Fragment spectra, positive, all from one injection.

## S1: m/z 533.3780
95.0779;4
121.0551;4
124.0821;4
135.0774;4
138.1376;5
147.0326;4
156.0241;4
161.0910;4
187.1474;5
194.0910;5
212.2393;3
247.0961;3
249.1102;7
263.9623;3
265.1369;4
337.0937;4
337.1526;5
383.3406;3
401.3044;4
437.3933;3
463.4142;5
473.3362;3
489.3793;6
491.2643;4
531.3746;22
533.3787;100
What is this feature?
Tentative composition C30H54NaO6+. This ion alone may not settle the call. RT 9.9 min.

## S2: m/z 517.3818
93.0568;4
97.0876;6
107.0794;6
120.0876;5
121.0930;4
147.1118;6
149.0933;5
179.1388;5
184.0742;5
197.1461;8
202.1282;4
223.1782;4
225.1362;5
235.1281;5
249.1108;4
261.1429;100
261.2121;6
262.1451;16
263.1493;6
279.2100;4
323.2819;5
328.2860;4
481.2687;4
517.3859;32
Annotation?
Tentative composition C30H54NaO5+. A better scan would help confirm this. Much of the strong signal is not assigned to this ion. RT 9.9 min.

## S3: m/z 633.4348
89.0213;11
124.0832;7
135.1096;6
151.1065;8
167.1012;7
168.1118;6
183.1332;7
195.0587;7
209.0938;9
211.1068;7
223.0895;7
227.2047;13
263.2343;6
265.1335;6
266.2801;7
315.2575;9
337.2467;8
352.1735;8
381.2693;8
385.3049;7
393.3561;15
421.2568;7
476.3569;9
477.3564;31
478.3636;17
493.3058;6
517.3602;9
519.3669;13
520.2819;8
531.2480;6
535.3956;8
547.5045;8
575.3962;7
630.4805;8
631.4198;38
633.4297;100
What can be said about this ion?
Low-mass fragments fit 168.1118 C8H14N3O+, 151.1065 C5H15N2O3+. Formula: undetermined. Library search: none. RT 9.9 min.

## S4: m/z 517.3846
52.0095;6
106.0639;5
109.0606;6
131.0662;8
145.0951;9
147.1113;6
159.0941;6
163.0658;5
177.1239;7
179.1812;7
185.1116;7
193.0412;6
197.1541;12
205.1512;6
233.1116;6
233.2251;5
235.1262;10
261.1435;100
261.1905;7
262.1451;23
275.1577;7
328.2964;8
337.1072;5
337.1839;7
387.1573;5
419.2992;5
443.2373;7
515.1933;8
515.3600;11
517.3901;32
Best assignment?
Ion formula C30H54NaO5+; adduct and structure open. A better scan would help confirm this. Much of the strong signal is not assigned to this ion. RT 9.9 min.

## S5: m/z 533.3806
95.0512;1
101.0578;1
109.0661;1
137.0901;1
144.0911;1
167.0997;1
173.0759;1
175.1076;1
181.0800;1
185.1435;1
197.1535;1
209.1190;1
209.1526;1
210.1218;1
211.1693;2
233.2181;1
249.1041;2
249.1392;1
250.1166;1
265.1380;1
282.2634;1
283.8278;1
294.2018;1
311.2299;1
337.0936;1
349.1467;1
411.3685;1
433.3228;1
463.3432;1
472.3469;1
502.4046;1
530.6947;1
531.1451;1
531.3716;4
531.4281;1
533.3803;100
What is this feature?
Tentative composition C30H54NaO6+. This ion alone may not settle the call. RT 9.9 min.

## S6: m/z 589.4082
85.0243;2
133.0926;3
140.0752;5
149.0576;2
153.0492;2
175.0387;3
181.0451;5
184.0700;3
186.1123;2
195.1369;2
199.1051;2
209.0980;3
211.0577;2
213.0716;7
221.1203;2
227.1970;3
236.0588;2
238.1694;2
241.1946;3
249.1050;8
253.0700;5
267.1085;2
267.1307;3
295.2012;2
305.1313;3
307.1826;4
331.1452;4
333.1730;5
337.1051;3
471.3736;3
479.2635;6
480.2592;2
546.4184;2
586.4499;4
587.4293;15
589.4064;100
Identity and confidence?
Tentative composition C35H57O7+. A better scan would help confirm this. RT 9.9 min.

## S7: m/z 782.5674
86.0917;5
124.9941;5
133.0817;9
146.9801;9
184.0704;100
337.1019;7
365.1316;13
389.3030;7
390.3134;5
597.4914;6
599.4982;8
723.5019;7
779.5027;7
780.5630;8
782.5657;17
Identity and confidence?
Tentative composition C44H81NO8P+. RT 10.0 min.

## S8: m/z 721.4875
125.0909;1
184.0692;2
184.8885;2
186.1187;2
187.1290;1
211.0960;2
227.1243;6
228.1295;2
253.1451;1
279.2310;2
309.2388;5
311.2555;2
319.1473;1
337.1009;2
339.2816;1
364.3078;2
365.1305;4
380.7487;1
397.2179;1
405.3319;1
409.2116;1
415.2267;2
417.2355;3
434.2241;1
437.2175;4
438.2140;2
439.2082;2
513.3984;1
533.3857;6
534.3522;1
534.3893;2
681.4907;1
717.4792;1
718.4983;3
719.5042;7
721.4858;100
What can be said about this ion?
Tentative composition C39H70NaO10+. This ion alone may not settle the call. RT 10.0 min.

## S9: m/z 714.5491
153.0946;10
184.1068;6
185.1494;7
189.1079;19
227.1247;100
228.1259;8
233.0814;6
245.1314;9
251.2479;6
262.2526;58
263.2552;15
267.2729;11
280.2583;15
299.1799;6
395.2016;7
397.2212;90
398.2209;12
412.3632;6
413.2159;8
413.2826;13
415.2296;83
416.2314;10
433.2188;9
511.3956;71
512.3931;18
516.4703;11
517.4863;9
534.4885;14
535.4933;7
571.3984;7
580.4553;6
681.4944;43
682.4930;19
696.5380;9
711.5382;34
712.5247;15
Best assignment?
Ion formula C40H76NO9+; adduct and structure open. A better scan would help confirm this. Much of the strong signal is not assigned to this ion. RT 10.0 min.

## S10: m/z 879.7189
121.0979;5
337.1024;5
451.3518;100 C29H48NaO2+
452.3549;32
453.3575;5
469.3636;75 C29H50NaO3+
470.3662;31
471.3034;12
472.3213;4
535.3831;5
604.5431;4
679.4679;4
808.5706;5
876.5942;4
877.5547;9
877.6110;5
Identity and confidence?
Tentative composition C58H96NaO4+. Class: Steroids and steroid derivatives. Estimated probability 0.88. RT 10.1 min.

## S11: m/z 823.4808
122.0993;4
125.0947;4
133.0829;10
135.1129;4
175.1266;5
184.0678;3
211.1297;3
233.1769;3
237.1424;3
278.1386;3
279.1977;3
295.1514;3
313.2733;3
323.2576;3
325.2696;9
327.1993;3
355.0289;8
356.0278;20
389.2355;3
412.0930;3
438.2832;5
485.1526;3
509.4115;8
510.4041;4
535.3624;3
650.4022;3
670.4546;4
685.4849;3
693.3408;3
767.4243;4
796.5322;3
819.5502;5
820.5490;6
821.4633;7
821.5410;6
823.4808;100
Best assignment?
Tentative composition C42H72NaO14+. A better scan would help confirm this. RT 10.1 min.

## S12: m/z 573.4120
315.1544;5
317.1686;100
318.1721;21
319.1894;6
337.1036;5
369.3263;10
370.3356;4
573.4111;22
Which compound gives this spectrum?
Tentative composition C33H58NaO6+. A better scan would help confirm this. Much of the strong signal is not assigned to this ion. RT 10.1 min.

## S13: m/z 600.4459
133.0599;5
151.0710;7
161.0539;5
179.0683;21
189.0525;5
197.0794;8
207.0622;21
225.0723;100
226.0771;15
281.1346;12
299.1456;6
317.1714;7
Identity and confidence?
Tentative composition C33H62NO8+. This ion alone may not settle the call. Much of the strong signal is not assigned to this ion. RT 10.2 min.

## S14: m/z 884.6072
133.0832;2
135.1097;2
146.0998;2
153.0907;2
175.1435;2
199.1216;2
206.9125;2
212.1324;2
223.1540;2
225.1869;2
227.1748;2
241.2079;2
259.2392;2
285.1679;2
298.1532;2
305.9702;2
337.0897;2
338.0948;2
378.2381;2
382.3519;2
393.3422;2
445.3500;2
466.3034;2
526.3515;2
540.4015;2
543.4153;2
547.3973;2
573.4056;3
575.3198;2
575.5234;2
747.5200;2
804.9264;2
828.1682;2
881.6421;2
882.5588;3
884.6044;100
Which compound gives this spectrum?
Ion formula C46H87NNaO13+; adduct and structure open. This ion alone may not settle the call. RT 10.3 min.

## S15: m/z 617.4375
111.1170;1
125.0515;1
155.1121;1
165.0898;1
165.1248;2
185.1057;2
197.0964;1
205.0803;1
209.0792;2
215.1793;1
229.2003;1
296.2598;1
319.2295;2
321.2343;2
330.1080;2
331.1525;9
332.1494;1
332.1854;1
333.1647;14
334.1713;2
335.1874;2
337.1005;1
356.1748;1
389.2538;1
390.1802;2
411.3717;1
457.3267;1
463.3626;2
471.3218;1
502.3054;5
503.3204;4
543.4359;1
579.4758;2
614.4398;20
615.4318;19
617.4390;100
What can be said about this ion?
Tentative composition C35H62NaO7+. This ion alone may not settle the call. RT 10.4 min.

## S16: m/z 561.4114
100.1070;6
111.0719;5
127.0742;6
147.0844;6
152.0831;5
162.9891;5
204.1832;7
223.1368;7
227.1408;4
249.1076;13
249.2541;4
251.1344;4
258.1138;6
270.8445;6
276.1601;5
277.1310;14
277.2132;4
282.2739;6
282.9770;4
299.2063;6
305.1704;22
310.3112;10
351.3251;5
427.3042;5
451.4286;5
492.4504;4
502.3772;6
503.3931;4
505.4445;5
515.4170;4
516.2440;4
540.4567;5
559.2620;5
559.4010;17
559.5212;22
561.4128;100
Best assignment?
Tentative composition C32H58NaO6+. A better scan would help confirm this. RT 10.4 min.

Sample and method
Species: Homo sapiens
MS platform: maXis
Study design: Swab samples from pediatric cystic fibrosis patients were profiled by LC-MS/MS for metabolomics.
Clinical group: pediatric cystic fibrosis
Method: maXis LC-MS/MS
Title: Pediatric CF samples
Accession: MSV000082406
